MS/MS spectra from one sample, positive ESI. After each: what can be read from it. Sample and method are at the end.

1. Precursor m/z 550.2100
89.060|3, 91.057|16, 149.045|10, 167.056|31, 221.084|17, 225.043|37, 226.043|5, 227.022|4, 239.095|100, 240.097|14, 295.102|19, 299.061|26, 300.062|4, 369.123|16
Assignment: Likely siloxane background ion. Retention 7.2 min.

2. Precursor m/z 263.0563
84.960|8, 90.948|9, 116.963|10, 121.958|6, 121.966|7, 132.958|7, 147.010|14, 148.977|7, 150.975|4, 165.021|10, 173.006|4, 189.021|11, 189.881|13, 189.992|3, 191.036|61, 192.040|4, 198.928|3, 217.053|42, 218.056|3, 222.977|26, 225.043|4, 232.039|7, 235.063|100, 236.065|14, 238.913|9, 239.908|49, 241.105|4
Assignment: Neutral losses: CO to 235.063, CH2O2 to 217.053. Retention 8.1 min.

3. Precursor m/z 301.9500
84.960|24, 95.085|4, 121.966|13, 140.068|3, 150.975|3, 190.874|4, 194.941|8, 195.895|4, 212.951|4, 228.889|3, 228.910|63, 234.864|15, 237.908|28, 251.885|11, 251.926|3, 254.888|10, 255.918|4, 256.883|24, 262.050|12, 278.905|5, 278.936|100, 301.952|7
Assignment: Likely inorganic or metal-containing ion. Retention 7.7 min.

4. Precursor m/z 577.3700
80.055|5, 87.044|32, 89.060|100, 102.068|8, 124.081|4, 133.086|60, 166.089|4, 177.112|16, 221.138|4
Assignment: Unknown. Retention 7.4 min.

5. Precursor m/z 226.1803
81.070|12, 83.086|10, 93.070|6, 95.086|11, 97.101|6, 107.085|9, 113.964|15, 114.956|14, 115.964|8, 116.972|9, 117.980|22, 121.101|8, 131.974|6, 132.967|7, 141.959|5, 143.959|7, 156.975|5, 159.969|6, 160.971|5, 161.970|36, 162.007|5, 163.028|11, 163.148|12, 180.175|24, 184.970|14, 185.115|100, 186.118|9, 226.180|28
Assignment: The ion is C13H24NO2+. This ion alone may not settle the call. Much of the strong signal is not assigned to this ion. Retention 7.9 min.

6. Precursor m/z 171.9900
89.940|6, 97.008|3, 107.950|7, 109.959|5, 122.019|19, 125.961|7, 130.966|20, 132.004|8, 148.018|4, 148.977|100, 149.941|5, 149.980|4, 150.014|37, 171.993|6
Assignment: Likely iron adduct ion: FeC2H9N2O2Na+. Retention 7.4 min.

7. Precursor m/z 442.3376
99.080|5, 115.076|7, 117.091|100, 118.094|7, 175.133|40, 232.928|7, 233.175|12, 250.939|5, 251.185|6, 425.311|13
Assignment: Likely PPG (7), CC(O)COC(C)COC(C)COC(C)COC(C)COC(C)COC(C)CO (C21H44O8, [M+NH4]+). Class: Organooxygen compounds. Retention 7.9 min.
Annotated peaks: 425.311 C21H45O8+ (loss of NH3) | 251.185 C12H27O5+ (loss of C9H21NO3) | 233.175 C12H25O4+ | 175.133 C9H19O3+ | 117.091 C6H13O2+ | 115.076 C6H11O2+ | 99.080 C6H11O+
Candidates for C21H44O8 [M+NH4]+, with the chance of each: PPG (7), CC(O)COC(C)COC(C)COC(C)COC(C)COC(C)COC(C)CO, p=75% | CC(O)COCC(C)OCC(C)OCC(C)OCC(C)OCC(C)OCC(C)O, p=4% | something else, p=21%

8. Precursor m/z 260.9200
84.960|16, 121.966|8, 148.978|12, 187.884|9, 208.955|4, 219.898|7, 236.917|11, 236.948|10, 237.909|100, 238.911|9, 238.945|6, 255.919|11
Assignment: Likely inorganic or metal-containing ion. Retention 7.3 min.

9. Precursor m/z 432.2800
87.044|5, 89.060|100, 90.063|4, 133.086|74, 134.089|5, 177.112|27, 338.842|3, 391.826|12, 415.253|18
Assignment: Likely Nonaethylene glycol, OCCOCCOCCOCCOCCOCCOCCOCCOCCO (C18H38O10, [M+NH4]+). Class: Organooxygen compounds. Retention 7.2 min.
Annotated peaks: 415.253 C18H39O10+ (loss of NH3) | 177.112 C8H17O4+ | 133.086 C6H13O3+ | 89.060 C4H9O2+ | 87.044 C4H7O2+
Candidates for C18H38O10 [M+NH4]+, with the chance of each: Nonaethylene glycol, OCCOCCOCCOCCOCCOCCOCCOCCOCCO, p=87% | something else, p=13%

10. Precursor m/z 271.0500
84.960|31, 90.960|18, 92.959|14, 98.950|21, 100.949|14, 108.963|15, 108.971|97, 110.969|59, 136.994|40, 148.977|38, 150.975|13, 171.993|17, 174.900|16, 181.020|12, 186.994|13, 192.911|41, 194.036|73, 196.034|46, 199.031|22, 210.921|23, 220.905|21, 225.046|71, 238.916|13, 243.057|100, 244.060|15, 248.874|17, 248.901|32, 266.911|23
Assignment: Likely metal adduct ion. Retention 7.5 min.

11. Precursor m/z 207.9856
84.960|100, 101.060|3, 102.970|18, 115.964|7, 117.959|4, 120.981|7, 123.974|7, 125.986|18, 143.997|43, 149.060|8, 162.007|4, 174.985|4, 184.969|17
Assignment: Likely inorganic or metal-containing ion. Retention 7.9 min.

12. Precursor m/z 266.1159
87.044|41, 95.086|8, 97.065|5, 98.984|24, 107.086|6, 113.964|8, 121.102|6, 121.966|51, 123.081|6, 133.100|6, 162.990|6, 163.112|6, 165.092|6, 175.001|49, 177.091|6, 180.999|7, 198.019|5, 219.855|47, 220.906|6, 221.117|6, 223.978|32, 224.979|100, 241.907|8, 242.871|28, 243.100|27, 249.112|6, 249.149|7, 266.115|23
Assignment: Unassigned. Retention 8.0 min.

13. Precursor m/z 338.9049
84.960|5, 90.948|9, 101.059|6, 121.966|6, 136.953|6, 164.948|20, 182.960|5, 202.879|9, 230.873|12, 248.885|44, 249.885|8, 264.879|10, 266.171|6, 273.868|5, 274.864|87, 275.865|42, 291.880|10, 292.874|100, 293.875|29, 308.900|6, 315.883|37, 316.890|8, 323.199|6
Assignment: Likely inorganic or metal-containing ion. Retention 7.8 min.

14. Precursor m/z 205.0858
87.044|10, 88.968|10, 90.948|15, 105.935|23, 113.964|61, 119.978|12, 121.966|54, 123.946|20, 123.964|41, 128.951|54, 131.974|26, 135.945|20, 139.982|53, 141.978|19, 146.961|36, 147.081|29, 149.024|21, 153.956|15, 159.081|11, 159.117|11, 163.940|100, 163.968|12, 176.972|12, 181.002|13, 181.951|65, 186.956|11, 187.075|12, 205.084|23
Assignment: Best ion formula, uncertain: C12H13O3+. Much of the strong signal is not assigned to this ion. Retention 7.3 min.

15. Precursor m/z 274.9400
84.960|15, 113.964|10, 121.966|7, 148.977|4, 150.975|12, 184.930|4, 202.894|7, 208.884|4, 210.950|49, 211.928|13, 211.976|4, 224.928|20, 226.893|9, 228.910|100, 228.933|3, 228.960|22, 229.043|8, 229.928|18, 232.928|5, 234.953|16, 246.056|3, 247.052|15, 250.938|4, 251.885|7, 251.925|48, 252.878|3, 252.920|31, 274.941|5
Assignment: Likely inorganic or metal-containing ion. Retention 7.7 min.

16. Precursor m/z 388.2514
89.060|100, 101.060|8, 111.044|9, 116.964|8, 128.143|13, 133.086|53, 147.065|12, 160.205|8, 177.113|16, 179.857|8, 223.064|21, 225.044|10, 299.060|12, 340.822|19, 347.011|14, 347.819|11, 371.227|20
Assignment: Likely Octaethylene glycol, OCCOCCOCCOCCOCCOCCOCCOCCO (C16H34O9, [M+NH4]+). Class: Organooxygen compounds. Retention 7.9 min.
Annotated peaks: 371.227 C16H35O9+ (loss of NH3) | 177.113 C8H17O4+ | 147.065 C6H11O4+ | 133.086 C6H13O3+ | 111.044 C6H7O2+ | 101.060 C5H9O2+ | 89.060 C4H9O2+
Candidates for C16H34O9 [M+NH4]+, with the chance of each: Octaethylene glycol, OCCOCCOCCOCCOCCOCCOCCOCCO, p=72% | something else, p=28%

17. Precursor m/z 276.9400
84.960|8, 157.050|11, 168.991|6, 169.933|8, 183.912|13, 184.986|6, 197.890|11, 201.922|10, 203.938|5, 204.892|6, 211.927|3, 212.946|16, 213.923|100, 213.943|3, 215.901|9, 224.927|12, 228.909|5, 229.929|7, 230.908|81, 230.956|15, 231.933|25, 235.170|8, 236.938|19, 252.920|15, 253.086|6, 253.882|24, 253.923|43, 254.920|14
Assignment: Likely inorganic or metal-containing ion. Retention 8.0 min.

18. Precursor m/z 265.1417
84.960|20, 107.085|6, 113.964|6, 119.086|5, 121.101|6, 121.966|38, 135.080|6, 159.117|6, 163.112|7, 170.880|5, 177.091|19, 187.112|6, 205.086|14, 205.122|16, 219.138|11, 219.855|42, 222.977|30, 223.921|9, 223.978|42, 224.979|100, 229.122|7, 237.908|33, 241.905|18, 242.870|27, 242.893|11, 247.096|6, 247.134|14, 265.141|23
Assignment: Neutral losses: CH2O2 to 219.138, C2H4O2 to 205.122. Retention 7.2 min.

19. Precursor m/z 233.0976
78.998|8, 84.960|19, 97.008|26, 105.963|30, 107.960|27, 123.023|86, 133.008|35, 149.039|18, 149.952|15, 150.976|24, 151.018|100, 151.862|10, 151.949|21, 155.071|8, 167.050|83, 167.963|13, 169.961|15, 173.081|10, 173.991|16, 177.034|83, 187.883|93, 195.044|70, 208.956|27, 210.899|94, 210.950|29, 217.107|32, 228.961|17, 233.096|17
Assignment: Likely calcium adduct ion: CaC8H21N2OS+. Retention 7.5 min.

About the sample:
MS platform: Q Exactive
Sample metadata: run type: blank
Dataset: ONR RatStudy
